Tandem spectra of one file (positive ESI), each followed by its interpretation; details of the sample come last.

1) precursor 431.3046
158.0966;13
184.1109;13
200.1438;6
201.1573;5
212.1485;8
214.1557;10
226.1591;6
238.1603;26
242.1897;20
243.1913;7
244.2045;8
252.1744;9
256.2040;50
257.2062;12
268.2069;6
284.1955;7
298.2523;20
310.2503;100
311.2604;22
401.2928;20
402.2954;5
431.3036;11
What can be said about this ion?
Neutral losses: CH2O to 401.2928. Low-mass fragments fit 158.0966 C11H12N+. Formula: undetermined. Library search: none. Retention time: 477 s.

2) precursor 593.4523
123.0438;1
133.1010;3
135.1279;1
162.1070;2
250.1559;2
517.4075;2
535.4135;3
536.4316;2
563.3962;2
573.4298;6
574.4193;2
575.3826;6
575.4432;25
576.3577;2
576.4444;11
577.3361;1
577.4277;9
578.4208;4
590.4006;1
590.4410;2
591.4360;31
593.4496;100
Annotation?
Neutral losses: H2O to 575.4432. Low-mass fragments fit 133.1010 C10H13+. Formula candidates: C34H61N2O6+ 0.32. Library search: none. Retention time: 482 s.

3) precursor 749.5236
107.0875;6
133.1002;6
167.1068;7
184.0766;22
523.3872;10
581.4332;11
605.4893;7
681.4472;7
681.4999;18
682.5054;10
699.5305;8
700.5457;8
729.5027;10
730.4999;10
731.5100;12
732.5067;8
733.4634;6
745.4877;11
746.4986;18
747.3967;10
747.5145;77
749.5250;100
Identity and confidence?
Neutral losses: H2O to 731.5100. Formula candidates: C49H69N2O4+ 0.14. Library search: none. Retention time: 486 s.

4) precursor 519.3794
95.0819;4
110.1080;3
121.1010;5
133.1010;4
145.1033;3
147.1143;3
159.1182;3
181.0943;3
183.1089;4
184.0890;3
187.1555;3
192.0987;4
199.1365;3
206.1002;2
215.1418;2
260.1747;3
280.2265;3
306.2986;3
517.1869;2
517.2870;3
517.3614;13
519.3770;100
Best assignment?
Low-mass fragments fit 133.1010 C10H13+, 121.1010 C9H13+. Formula: undetermined. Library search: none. Retention time: 488 s.

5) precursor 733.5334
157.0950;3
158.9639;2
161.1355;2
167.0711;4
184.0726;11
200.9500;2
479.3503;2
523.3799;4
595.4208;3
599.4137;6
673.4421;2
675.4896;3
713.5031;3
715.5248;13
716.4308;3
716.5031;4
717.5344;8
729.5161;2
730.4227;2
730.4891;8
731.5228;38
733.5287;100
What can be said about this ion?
Neutral losses: NH3 to 716.5031, H2O to 715.5248. Formula candidates: C40H74N2NaO8+ 0.30. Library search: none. Retention time: 489 s.

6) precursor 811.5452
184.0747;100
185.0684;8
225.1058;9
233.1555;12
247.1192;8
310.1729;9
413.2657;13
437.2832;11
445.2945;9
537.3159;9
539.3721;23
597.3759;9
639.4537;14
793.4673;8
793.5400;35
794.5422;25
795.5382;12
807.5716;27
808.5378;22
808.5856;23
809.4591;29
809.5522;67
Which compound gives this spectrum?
Neutral losses: H2O to 793.5400. Formula: undetermined. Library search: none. Retention time: 491 s.

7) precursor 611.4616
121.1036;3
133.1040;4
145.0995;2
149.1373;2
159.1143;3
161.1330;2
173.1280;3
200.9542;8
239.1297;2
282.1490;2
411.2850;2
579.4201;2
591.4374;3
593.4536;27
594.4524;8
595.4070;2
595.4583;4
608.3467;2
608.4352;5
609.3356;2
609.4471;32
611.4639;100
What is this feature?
Neutral losses: H2O to 593.4536. Low-mass fragments fit 161.1330 C12H17+. Formula: undetermined. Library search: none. Retention time: 492 s.

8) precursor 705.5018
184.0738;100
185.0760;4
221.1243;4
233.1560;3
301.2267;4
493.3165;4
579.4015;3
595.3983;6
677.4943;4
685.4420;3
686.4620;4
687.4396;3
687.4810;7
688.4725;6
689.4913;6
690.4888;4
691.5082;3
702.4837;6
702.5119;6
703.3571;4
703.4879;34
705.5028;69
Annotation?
Formula candidates: C40H69N2O8+ 0.18. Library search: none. Retention time: 494 s.

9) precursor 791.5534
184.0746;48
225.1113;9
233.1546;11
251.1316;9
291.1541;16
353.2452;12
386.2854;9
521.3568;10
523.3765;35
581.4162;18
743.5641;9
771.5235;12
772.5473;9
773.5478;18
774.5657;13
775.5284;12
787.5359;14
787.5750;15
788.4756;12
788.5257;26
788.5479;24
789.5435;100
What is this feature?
Best ion formula, uncertain: C41H80N2O10P+. Another ion of the same compound would help confirm this. Retention time: 496 s.

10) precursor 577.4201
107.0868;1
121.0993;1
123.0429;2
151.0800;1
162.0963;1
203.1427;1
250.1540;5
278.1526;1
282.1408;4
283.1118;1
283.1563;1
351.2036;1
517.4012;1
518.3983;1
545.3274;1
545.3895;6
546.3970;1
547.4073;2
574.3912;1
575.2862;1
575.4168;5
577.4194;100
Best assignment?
Neutral losses: CH2O to 547.4073, C2H4O2 to 517.4012. Low-mass fragments fit 107.0868 C8H11+. Formula: undetermined. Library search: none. Retention time: 502 s.

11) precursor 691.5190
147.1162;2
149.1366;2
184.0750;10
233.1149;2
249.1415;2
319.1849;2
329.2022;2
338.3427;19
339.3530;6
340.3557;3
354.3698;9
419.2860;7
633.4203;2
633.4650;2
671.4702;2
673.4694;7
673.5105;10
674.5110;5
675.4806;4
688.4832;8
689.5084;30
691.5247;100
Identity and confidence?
Best ion formula, uncertain: C37H74N2O7P+. The selected precursor is its M+2 isotope peak. Retention time: 509 s.

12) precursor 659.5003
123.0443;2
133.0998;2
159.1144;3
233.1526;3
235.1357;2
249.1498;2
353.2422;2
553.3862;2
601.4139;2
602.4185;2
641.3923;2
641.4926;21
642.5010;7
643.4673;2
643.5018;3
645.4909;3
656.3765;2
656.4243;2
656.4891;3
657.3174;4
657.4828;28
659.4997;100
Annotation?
Neutral losses: H2O to 641.4926. Formula candidates: C39H67N2O6+ 0.21; C36H71N2O6S+ 0.08. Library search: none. Retention time: 512 s.

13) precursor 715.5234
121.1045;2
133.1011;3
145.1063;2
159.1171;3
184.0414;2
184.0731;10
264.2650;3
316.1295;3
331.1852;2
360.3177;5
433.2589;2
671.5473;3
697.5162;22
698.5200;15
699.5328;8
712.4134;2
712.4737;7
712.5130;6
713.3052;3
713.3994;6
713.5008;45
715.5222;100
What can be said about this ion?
Neutral losses: H2O to 697.5162. Low-mass fragments fit 159.1171 C12H15+, 133.1011 C10H13+. Formula: undetermined. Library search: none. Retention time: 513 s.

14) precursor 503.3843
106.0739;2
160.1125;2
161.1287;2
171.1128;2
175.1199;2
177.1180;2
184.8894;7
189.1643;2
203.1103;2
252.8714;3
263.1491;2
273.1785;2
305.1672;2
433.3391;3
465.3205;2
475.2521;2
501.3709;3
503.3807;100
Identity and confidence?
Ion formula C30H56KO3+; adduct and structure open. Another ion of the same compound would help confirm this. Retention time: 515 s.

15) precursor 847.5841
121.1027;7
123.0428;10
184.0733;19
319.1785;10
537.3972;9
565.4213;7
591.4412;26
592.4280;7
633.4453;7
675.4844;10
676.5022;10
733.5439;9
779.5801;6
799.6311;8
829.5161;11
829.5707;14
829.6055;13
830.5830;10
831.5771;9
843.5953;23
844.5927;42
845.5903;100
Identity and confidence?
Best ion formula, uncertain: C46H85N2NaO8P+. Another ion of the same compound would help confirm this. Retention time: 515 s.

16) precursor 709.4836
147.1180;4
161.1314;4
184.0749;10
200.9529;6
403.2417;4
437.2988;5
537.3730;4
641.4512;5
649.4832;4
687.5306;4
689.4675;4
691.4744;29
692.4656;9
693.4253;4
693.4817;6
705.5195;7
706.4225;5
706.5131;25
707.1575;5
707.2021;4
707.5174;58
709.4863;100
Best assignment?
Neutral losses: H2O to 691.4744. Formula: undetermined. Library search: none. Retention time: 516 s.

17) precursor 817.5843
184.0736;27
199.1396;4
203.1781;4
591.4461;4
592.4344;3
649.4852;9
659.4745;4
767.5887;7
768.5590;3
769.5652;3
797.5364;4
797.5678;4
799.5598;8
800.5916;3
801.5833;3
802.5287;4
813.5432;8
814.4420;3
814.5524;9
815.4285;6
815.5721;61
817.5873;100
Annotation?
Best ion formula, uncertain: C44H83NO10P+. The selected precursor is its M+1 isotope peak. Retention time: 518 s.

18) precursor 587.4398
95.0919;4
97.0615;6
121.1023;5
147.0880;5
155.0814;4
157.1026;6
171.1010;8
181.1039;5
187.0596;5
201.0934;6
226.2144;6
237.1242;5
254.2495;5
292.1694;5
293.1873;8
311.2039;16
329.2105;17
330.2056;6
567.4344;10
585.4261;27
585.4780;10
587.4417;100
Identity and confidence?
Neutral losses: HF to 567.4344. Low-mass fragments fit 121.1023 C9H13+. Formula: undetermined. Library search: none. Retention time: 525 s.

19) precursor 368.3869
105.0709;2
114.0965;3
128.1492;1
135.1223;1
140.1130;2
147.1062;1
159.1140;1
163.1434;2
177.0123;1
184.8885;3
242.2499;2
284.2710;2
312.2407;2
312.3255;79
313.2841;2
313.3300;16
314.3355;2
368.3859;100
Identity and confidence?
Likely formula C24H49NO ([M+H]+, ion C24H50NO+). Class: Fatty Acyls. This scan alone may not settle the call. Confidence 0.82. Retention time: 527 s.
Peak assignments: m/z 312.3255 C20H42NO+ | m/z 368.3859 C24H50NO+ (precursor)
Ranked candidates for C24H49NO [M+H]+: N,N-dibutylhexadecanamide, CCCCCCCCCCCCCCCC(=O)N(CCCC)CCCC, p=0.33 | CCCCCCCCCCCCCCCC(=O)N(CC(C)C)CC(C)C (in silico), p=0.05 | not listed, p=0.62

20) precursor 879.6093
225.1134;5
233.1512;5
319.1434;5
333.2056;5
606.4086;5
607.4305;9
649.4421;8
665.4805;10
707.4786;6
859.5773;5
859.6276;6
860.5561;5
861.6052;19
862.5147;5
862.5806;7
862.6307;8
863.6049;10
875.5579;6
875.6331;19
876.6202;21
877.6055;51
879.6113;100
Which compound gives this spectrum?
Neutral losses: NH3 to 862.5806, H2O to 861.6052. Formula: undetermined. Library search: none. Retention time: 530 s.

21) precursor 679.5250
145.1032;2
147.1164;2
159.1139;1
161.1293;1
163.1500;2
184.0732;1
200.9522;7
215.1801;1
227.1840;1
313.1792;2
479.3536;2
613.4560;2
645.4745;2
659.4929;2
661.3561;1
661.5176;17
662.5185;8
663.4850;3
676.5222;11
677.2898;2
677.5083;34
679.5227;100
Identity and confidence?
Best ion formula, uncertain: C44H71O5+. Another ion of the same compound would help confirm this. Retention time: 531 s.

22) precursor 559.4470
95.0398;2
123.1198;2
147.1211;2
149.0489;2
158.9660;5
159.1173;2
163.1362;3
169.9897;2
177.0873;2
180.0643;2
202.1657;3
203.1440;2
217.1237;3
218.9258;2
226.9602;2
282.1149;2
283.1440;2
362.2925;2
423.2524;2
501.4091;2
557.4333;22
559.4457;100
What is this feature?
Ion formula C34H64KO3+; adduct and structure open. Another ion of the same compound would help confirm this. Retention time: 538 s.

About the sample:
Source given for the study: animalia
Acquired on: maXis
Preparation in this study: Bile extracts, positive mode LC-MS/MS on a Bruker maXis instrument.
Method: positive mode LC-MS/MS, maXis
Material: bile
Dataset: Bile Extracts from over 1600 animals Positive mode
